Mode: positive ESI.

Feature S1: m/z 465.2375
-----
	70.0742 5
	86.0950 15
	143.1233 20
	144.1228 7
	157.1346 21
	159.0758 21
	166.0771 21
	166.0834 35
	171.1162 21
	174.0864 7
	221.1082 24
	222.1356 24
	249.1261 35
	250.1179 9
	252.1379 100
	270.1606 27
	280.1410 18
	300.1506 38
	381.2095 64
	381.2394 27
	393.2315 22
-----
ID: Small ions: 174.0864 C6H12N3O3+, 157.1346 C8H17N2O+. No formula scored well. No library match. RT = 604 s

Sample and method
Source given for the study: vinegar
Mass spectrometer: Agilent 5977B,  TripleTOF5600
Material: commercial vinegar
Project: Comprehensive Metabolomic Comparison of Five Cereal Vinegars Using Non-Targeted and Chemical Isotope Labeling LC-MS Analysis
Tags: GC-MS, LC-MS
MassIVE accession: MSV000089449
